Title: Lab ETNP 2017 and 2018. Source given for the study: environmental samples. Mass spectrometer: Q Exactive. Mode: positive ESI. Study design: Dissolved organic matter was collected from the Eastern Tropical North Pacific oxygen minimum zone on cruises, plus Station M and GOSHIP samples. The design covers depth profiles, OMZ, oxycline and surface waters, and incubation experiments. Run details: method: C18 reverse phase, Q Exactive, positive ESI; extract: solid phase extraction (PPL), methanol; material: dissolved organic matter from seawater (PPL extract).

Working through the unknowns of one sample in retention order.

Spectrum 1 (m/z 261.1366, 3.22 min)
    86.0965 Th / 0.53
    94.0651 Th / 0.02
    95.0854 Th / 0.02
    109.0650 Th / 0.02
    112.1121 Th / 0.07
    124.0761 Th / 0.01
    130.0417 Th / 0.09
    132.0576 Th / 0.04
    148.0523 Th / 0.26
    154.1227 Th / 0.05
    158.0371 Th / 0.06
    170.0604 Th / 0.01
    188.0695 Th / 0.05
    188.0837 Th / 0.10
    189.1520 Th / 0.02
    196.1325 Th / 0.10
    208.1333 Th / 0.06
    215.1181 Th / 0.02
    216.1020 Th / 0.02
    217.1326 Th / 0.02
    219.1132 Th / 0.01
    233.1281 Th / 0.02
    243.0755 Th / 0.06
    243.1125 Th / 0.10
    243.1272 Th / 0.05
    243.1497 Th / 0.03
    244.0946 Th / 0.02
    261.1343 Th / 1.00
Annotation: Low-mass fragments fit 154.1227 C9H16NO+, 112.1121 C7H14N+, 86.0965 C5H12N+. Formula: undetermined. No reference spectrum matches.

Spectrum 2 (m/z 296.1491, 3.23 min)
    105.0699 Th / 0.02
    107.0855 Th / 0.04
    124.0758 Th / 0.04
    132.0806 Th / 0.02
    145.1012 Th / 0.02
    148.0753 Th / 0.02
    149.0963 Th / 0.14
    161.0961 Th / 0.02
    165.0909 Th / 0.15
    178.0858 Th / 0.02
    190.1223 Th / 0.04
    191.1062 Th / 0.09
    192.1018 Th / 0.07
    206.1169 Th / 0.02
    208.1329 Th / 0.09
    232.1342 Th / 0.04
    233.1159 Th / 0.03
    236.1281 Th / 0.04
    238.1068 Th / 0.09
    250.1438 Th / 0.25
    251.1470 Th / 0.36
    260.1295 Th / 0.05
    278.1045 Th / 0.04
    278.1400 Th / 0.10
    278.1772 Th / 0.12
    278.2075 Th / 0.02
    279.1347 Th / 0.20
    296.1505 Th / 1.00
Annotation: Likely formula C15H21NO5 ([M+H]+, ion C15H22NO5+).
Annotated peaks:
  m/z 296.1505 C15H22NO5+ (precursor)
  m/z 250.1438 C14H20NO3+ loss of CH2O2
  m/z 238.1068 C12H16NO4+ loss of C3H6O
  m/z 236.1281 C13H18NO3+ loss of C2H4O2
  m/z 208.1329 C12H18NO2+ loss of C3H4O3
  m/z 206.1169 C12H16NO2+ loss of C3H6O3
  m/z 192.1018 C11H14NO2+
  m/z 191.1062 C12H15O2+
  m/z 190.1223 C12H16NO+
  m/z 178.0858 C10H12NO2+
  m/z 165.0909 C10H13O2+
  m/z 161.0961 C11H13O+
  m/z 149.0963 C10H13O+
  m/z 148.0753 C9H10NO+
  m/z 145.1012 C11H13+
  m/z 132.0806 C9H10N+
  m/z 124.0758 C7H10NO+
  m/z 107.0855 C8H11+
  m/z 105.0699 C8H9+

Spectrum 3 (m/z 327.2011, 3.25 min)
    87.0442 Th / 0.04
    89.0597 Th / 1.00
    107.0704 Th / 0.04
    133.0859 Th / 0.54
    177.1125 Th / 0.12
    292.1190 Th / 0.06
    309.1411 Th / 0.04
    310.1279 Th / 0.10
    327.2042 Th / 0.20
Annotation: Tentatively heptaethylene glycol, OCCOCCOCCOCCOCCOCCOCCO or a related isomer (C14H30O8, [M+H]+).
Annotated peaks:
  m/z 327.2042 C14H31O8+ (precursor)
  m/z 177.1125 C8H17O4+
  m/z 133.0859 C6H13O3+
  m/z 89.0597 C4H9O2+
Ranked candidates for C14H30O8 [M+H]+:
  heptaethylene glycol, OCCOCCOCCOCCOCCOCCOCCO: 14%
  other: 86%

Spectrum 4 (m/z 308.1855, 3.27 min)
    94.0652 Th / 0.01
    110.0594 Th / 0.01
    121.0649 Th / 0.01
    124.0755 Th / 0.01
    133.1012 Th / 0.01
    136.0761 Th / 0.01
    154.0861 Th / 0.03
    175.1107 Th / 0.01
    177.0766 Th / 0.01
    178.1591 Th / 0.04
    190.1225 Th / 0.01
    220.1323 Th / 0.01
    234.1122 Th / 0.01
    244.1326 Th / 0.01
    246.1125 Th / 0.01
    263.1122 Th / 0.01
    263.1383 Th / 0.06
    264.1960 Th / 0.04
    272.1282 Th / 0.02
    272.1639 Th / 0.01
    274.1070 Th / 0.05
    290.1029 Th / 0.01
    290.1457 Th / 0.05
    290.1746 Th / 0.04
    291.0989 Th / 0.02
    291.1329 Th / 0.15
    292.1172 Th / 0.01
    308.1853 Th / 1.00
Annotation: Tentative composition C17H26NO4+. This scan alone may not settle the call.

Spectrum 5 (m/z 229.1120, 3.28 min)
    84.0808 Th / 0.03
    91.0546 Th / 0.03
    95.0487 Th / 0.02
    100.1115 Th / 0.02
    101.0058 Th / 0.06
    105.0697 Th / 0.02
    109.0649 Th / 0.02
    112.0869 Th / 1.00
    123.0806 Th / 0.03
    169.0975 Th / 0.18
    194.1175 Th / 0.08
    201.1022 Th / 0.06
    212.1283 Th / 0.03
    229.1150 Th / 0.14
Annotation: Low-mass fragments fit 112.0869 C5H10N3+. Candidate ion formulas, none certain: C9H17N4OS+, score 0.20. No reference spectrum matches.

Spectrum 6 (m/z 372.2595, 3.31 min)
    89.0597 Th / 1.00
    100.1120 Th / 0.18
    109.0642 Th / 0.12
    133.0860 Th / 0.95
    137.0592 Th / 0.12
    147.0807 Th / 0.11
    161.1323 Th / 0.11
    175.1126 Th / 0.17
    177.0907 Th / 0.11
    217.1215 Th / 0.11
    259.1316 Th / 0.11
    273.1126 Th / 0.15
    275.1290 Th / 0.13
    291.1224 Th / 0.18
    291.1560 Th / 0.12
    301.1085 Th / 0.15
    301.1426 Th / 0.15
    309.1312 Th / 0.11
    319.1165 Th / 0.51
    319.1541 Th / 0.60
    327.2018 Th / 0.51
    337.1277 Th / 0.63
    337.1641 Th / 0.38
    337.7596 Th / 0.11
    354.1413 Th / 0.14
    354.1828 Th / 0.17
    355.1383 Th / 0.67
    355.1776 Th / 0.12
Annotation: Mass differences fit C2H7N to 327.2018. Low-mass fragments fit 161.1323 C12H17+, 133.0860 C6H13O3+, 100.1120 C6H14N+, 89.0597 C4H9O2+. Formula: undetermined. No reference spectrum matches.

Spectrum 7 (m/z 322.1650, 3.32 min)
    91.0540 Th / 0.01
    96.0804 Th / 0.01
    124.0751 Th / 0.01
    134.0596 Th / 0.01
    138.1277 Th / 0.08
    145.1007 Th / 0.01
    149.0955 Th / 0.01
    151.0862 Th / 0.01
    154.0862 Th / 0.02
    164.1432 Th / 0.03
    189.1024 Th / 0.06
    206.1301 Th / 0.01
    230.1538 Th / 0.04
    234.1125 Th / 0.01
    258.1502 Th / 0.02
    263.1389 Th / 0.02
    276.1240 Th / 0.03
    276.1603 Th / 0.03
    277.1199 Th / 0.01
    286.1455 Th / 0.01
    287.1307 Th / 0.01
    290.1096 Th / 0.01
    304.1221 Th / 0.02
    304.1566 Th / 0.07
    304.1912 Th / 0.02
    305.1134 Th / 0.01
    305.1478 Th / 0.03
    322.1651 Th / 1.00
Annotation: Tentative composition C17H24NO5+.

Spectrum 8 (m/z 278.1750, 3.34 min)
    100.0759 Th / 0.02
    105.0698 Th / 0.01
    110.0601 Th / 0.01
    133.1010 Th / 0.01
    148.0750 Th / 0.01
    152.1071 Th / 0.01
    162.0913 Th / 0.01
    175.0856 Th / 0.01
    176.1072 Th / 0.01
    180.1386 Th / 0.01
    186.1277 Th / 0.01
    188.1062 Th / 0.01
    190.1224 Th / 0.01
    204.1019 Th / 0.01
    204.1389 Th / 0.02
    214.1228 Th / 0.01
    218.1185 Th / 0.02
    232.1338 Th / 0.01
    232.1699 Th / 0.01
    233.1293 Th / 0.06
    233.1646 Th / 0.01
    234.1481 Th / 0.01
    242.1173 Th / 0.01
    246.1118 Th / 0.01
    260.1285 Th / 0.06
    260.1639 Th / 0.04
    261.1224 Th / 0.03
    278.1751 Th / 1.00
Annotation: The ion is C16H24NO3+.
Annotated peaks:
  m/z 278.1751 C16H24NO3+ (precursor)
  m/z 260.1639 C16H22NO2+ loss of H2O
  m/z 234.1481 C14H20NO2+ loss of C2H4O
  m/z 232.1699 C15H22NO+ loss of CH2O2
  m/z 232.1338 C14H18NO2+ loss of C2H6O
  m/z 218.1185 C13H16NO2+ loss of C3H8O
  m/z 214.1228 C14H16NO+ loss of C2H8O2
  m/z 204.1389 C13H18NO+ loss of C3H6O2
  m/z 204.1019 C12H14NO2+ loss of C4H10O
  m/z 190.1224 C12H16NO+ loss of C4H8O2
  m/z 188.1062 C12H14NO+ loss of C4H10O2
  m/z 186.1277 C13H16N+ loss of C3H8O3
  m/z 180.1386 C11H18NO+ loss of C5H6O2
  m/z 176.1072 C11H14NO+
  m/z 162.0913 C10H12NO+
  m/z 152.1071 C9H14NO+
  m/z 148.0750 C9H10NO+
  m/z 133.1010 C10H13+
  m/z 110.0601 C6H8NO+
  m/z 105.0698 C8H9+
  m/z 100.0759 C5H10NO+

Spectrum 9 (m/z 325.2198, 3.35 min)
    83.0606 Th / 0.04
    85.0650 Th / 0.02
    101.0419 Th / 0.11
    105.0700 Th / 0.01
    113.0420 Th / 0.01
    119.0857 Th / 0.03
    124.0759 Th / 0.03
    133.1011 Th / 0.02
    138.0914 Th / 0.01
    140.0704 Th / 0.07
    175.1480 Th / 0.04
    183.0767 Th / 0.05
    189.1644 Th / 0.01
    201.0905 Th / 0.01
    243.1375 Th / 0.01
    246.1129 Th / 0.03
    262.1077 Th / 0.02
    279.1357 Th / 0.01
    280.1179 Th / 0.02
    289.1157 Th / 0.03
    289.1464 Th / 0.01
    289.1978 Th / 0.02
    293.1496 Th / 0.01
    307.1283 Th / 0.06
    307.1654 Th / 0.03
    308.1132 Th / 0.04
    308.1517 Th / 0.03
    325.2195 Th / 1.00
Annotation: Mass differences fit 2 H2O to 289.1978. Low-mass fragments fit 133.1011 C10H13+, 124.0759 C7H10NO+, 119.0857 C9H11+, 105.0700 C8H9+, 85.0650 C5H9O+, 83.0606 C4H7N2+. Formula: undetermined. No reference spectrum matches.

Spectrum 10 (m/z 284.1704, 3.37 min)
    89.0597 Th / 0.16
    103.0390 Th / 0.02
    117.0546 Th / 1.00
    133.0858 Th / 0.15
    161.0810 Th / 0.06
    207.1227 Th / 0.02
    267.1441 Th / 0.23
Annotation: [M+NH4]+ of C11H22O7; best candidate, uncertain: COC(=O)COCCOCCOCCOCCO.
Annotated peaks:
  m/z 267.1441 C11H23O7+ loss of NH3
  m/z 133.0858 C6H13O3+
  m/z 117.0546 C5H9O3+
  m/z 89.0597 C4H9O2+
Ranked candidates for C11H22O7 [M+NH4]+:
  COC(=O)COCCOCCOCCOCCO: 69%
  other: 31%

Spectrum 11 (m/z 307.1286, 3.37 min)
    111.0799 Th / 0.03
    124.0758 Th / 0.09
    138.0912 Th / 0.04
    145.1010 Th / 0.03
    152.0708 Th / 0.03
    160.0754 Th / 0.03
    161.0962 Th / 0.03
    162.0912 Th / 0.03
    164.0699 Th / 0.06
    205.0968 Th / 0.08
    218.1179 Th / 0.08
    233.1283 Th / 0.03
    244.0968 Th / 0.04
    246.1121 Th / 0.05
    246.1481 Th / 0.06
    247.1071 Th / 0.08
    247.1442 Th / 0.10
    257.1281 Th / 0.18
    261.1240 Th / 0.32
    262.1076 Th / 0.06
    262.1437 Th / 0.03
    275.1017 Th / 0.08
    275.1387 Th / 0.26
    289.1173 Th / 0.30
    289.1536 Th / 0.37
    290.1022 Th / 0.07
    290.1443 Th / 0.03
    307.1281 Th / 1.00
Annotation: Tentative composition C15H19N2O5+.
Annotated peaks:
  m/z 307.1281 C15H19N2O5+ (precursor)
  m/z 290.1022 C15H16NO5+ loss of NH3
  m/z 289.1173 C15H17N2O4+ loss of H2O
  m/z 275.1017 C14H15N2O4+ loss of CH4O
  m/z 262.1076 C14H16NO4+ loss of CH3NO
  m/z 261.1240 C14H17N2O3+ loss of CH2O2
  m/z 247.1071 C13H15N2O3+ loss of C2H4O2
  m/z 246.1121 C14H16NO3+ loss of CH3NO2
  m/z 244.0968 C14H14NO3+ loss of CH5NO2
  m/z 233.1283 C13H17N2O2+ loss of C2H2O3
  m/z 218.1179 C13H16NO2+ loss of C2H3NO3
  m/z 205.0968 C11H13N2O2+
  m/z 164.0699 C9H10NO2+
  m/z 162.0912 C10H12NO+
  m/z 161.0962 C11H13O+
  m/z 160.0754 C10H10NO+
  m/z 152.0708 C8H10NO2+
  m/z 145.1010 C11H13+
  m/z 138.0912 C8H12NO+
  m/z 124.0758 C7H10NO+
  m/z 111.0799 C7H11O+
Ranked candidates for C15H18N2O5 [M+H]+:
  COc1ccc(CCN2C(=O)NC(CCC(=O)O)C2=O)cc1: 29%
  other: 71%

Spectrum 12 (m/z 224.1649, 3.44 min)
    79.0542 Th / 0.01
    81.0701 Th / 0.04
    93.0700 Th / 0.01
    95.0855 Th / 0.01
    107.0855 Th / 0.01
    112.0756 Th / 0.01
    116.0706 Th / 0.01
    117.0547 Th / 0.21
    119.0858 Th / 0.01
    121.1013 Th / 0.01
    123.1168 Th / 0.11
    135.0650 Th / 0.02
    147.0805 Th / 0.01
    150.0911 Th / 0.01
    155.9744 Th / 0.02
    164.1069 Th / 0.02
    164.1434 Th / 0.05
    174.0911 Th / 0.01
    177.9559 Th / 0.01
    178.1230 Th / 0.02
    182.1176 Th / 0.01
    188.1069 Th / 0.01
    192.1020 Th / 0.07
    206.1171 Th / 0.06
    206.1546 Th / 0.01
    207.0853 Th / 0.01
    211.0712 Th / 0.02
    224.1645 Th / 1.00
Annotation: Tentative composition C13H22NO2+.

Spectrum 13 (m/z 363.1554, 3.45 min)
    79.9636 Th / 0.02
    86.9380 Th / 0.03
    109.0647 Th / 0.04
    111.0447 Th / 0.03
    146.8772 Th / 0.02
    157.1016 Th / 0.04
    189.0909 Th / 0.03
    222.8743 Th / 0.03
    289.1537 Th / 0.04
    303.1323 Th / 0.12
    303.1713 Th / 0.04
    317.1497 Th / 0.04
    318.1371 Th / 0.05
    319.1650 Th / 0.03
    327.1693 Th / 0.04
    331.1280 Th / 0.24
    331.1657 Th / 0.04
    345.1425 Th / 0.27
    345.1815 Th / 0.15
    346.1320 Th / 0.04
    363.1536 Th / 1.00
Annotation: Mass differences fit CH4O to 331.1280, CO2 to 319.1650, CH2O2 to 317.1497, C2H2O3 to 289.1537. Low-mass fragments fit 157.1016 C12H13+, 109.0647 C7H9O+. Formula: undetermined. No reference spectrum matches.

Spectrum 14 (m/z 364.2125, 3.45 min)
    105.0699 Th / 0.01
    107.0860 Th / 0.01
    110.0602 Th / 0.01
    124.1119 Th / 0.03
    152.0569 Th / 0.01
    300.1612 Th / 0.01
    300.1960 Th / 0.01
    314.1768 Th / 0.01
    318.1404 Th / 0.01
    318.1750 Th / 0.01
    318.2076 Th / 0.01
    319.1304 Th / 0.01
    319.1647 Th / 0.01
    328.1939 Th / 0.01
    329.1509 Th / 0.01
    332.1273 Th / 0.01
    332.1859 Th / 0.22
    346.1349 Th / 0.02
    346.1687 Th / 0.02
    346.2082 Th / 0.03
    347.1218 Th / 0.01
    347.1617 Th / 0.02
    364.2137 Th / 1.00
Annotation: Likely formula C20H29NO5 ([M+H]+, ion C20H30NO5+).
Annotated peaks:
  m/z 364.2137 C20H30NO5+ (precursor)
  m/z 332.1859 C19H26NO4+ loss of CH4O
  m/z 124.1119 C8H14N+

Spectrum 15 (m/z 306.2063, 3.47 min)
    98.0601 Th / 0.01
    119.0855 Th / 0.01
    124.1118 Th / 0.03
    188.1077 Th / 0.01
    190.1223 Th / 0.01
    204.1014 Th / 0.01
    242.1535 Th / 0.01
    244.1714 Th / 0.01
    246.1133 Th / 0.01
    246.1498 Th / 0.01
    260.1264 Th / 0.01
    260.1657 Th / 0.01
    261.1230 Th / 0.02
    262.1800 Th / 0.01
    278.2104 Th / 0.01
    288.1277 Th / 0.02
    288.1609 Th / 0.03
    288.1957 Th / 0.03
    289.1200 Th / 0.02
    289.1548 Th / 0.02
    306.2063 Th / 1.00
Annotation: Mass differences fit H2O to 288.1957, CO to 278.2104. Low-mass fragments fit 124.1118 C8H14N+, 119.0855 C9H11+, 98.0601 C5H8NO+. Formula: undetermined. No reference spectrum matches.
